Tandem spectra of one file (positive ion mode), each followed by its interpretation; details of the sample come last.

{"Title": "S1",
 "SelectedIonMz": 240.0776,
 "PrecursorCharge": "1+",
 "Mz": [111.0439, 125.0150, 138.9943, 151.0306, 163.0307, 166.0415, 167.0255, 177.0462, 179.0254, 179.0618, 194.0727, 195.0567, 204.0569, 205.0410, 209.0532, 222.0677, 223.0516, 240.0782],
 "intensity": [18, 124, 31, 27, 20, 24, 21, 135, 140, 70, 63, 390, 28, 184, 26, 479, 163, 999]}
Likely Hydroxynorketamine, NC1(c2ccccc2Cl)CCCC(O)C1=O (C12H14ClNO2, [M+H]+). Class: Benzene and substituted derivatives. (p = 0.72). Elutes at 4.8 min.
Peak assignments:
  125.0150 = C7H6Cl+ chlorobenzyl
  138.9943 = C7H4ClO+ loss of C5H11NO
  151.0306 = C9H8Cl+ loss of C3H7NO2
  163.0307 = C10H8Cl+ loss of C2H7NO2
  166.0415 = C9H9ClN+ loss of C3H6O2
  167.0255 = C9H8ClO+ loss of C3H7NO
  177.0462 = C11H10Cl+ loss of CH5NO2
  179.0254 = C10H8ClO+ loss of C2H7NO
  179.0618 = C11H12Cl+ loss of CH3NO2
  194.0727 = C11H13ClN+ loss of CH2O2
  195.0567 = C11H12ClO+ loss of CH3NO
  204.0569 = C12H11ClN+ loss of 2 H2O
  205.0410 = C12H10ClO+ loss of H2O + NH3
  222.0677 = C12H13ClNO+ loss of H2O
  223.0516 = C12H12ClO2+ loss of NH3
  240.0782 = C12H15ClNO2+ precursor
Ranked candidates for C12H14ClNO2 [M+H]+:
  0.72 Hydroxynorketamine, NC1(c2ccccc2Cl)CCCC(O)C1=O
  0.05 2-amino-2-(2-chlorophenyl)-5-hydroxycyclohexan-1-one, NC1(c2ccccc2Cl)CCC(O)CC1=O
  0.23 something else

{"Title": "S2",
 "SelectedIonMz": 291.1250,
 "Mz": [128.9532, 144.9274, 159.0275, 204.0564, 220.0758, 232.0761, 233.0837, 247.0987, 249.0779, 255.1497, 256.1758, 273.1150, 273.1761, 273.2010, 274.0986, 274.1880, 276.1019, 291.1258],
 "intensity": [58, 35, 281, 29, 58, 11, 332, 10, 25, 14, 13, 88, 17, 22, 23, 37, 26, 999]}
Ion formula probably C16H20ClN2O+. Another ion of the same compound would help confirm this. (p = 0.89). Elutes at 5.1 min.
Peak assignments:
  204.0564 = C12H11ClN+ loss of C4H9NO
  220.0758 = C12H13ClN2+•
  233.0837 = C13H14ClN2+ loss of C3H6O
  249.0779 = C13H14ClN2O+ loss of C3H6
  255.1497 = C16H19N2O+ loss of HCl
  273.1150 = C16H18ClN2+ loss of H2O
  274.0986 = C16H17ClNO+ loss of NH3
  291.1258 = C16H20ClN2O+ precursor

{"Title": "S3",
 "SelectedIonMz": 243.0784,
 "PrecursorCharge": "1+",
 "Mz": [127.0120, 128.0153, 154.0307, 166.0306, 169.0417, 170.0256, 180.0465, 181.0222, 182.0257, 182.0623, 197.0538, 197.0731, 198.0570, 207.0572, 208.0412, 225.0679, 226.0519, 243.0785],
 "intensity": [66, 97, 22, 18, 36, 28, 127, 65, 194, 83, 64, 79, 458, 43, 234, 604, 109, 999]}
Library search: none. Formula: undetermined. Neutral losses: NH3 to 226.0519, H2O to 225.0679, H2O + NH3 to 208.0412, CH3NO to 198.0570. Elutes at 4.0 min.

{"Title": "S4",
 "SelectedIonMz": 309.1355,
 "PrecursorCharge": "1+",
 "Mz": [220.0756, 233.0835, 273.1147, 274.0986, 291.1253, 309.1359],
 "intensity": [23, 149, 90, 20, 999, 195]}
C16H22ClN2O2+; most likely C16H21ClN2O2 as [M+H]+. No structure assigned. (p = 0.90). Elutes at 5.0 min.
Peak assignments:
  233.0835 = C13H14ClN2+ loss of C3H8O2
  273.1147 = C16H18ClN2+ loss of 2 H2O
  291.1253 = C16H20ClN2O+ loss of H2O
  309.1359 = C16H22ClN2O2+ precursor

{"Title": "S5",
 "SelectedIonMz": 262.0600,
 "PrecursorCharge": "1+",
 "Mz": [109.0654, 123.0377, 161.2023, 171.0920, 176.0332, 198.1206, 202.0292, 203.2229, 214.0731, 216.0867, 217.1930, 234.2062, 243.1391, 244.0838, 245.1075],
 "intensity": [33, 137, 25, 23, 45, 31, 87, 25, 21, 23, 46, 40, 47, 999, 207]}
Composition C12H14ClNNaO2+; not identified further. Another ion of the same compound would help confirm this. Some main peaks are unassigned, so the spectrum may be mixed. Elutes at 4.0 min.

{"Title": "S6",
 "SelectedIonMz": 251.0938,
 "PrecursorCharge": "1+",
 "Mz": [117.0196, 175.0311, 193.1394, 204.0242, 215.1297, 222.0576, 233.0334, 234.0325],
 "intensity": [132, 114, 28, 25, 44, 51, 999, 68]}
Composition C13H16ClN2O+; not identified further. This scan alone may not settle the call. Some main peaks are unassigned, so the spectrum may be mixed. Elutes at 4.1 min.

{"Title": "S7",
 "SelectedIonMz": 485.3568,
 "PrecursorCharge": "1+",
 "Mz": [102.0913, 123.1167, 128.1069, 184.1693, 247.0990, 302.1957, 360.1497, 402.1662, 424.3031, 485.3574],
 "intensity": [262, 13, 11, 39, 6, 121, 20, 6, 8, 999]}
Likely CC1(C)CC(OC(=O)CCC(=O)OC2CC(C)(C)N(CCO)C(C)(C)C2)CC(C)(C)N1CCO (C26H48N2O6, [M+H]+). Class: Piperidines. (p = 0.71). Elutes at 5.0 min.
Peak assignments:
  102.0913 = C5H12NO+
  123.1167 = C9H15+
  128.1069 = C7H14NO+
  184.1693 = C11H22NO+ (*C1CC(C)(C)N(CCO)C(C)(C)C1)
  302.1957 = C15H28NO5+ (*OC(=O)CCC(=O)OC1CC(C)(C)N(CCO)C(C)(C)C1)
  485.3574 = C26H49N2O6+ precursor
Ranked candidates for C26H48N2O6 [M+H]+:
  0.71 CC1(C)CC(OC(=O)CCC(=O)OC2CC(C)(C)N(CCO)C(C)(C)C2)CC(C)(C)N1CCO
  0.04 CCON1C(C)(C)CC(OC(=O)CCC(=O)OC2CC(C)(C)N(OCC)C(C)(C)C2)CC1(C)C
  0.25 something else

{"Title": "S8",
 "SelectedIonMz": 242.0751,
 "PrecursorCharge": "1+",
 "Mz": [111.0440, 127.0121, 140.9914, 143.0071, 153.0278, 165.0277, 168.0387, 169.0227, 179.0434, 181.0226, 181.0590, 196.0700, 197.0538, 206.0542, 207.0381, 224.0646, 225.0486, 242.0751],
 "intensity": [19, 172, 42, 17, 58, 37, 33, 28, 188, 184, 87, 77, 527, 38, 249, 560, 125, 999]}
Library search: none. Formula: undetermined. Neutral losses: NH3 to 225.0486, H2O to 224.0646, H2O + NH3 to 207.0381, CH3NO to 197.0538. Elutes at 4.0 min.

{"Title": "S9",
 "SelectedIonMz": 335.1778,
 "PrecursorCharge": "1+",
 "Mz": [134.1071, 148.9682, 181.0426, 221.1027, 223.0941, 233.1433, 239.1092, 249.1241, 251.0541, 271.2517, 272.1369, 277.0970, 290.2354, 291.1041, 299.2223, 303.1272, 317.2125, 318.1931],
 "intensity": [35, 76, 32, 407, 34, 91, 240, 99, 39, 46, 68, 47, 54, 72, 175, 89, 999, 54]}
Composition C18H27N2O2S+; not identified further. This scan alone may not settle the call. Elutes at 4.7 min.

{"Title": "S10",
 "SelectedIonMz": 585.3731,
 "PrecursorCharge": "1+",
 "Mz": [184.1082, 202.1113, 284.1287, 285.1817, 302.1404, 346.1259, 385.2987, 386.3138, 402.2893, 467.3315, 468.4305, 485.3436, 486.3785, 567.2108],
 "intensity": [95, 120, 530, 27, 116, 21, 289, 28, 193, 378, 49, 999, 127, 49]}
Ion formula probably C30H53N2O9+. This scan alone may not settle the call. (p = 0.73). Elutes at 4.1 min.
Peak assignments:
  284.1287 = C17H18NO3+
  302.1404 = C20H18N2O+•
  402.2893 = C29H38O+•
  467.3315 = C22H47N2O8+ loss of C8H6O
  485.3436 = C22H49N2O9+ loss of C8H4
  486.3785 = C27H52NO6+ loss of C3HNO3

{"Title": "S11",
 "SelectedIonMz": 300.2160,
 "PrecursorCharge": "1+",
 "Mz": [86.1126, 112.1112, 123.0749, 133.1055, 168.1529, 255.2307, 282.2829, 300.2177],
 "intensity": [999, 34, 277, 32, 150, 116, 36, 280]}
Ion formula probably C16H30NO4+. This scan alone may not settle the call. Some main peaks are unassigned, so the spectrum may be mixed. Elutes at 4.4 min.

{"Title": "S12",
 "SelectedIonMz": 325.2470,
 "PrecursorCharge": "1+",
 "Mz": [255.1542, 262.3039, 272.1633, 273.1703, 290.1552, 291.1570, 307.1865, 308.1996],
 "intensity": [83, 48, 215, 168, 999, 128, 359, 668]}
Ion formula probably C18H33N2O3+. Another ion of the same compound would help confirm this. Some main peaks are unassigned, so the spectrum may be mixed. Elutes at 4.9 min.

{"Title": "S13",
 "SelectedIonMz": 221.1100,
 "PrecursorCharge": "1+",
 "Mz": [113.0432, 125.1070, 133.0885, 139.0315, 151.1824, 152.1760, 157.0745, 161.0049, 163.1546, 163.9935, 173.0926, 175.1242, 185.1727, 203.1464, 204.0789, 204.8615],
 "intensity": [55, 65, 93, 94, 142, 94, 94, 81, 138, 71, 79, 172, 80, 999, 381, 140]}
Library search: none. Formula: undetermined. Elutes at 4.4 min.

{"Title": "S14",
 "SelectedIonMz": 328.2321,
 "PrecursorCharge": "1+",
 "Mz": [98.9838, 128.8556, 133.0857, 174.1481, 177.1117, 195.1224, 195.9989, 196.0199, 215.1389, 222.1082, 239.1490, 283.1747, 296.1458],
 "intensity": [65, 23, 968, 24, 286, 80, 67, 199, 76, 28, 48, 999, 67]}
C14H34NO7+; most likely C14H30O7 as [M+NH4]+. No structure assigned. Class: Organooxygen compounds. (p = 0.80). Elutes at 3.9 min.
Peak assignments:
  133.0857 = C6H13O3+ loss of C8H21NO4
  177.1117 = C8H17O4+ loss of C6H17NO3
  195.1224 = C8H19O5+ loss of C6H15NO2
  239.1490 = C10H23O6+ loss of C4H11NO
  283.1747 = C12H27O7+ loss of C2H7N
Ranked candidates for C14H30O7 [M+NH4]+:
  0.32 CCOCCOCCOCCOCCOCCOCCO
  0.68 something else

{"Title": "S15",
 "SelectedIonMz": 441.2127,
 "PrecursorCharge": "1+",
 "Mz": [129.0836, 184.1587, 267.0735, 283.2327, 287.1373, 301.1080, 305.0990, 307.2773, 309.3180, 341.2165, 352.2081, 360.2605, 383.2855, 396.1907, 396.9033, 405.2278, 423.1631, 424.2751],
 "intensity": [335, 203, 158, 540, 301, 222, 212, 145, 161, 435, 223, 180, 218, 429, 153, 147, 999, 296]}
Ion formula probably C23H29N4O5+. This scan alone may not settle the call. Some main peaks are unassigned, so the spectrum may be mixed. Elutes at 4.8 min.

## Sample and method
Sample origin: Mus musculus
Instrument: LTQ Orbitrap Velos
Preparation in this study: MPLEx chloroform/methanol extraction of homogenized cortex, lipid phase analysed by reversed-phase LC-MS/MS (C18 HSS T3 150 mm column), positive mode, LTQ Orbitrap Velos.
Extract: MPLEx chloroform/methanol, lipid phase
Time: 4 days
Method: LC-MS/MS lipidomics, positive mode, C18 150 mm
Strain: C57BL/6J
Material: brain cortex
Treatment: West Nile virus E218A mutant
Project: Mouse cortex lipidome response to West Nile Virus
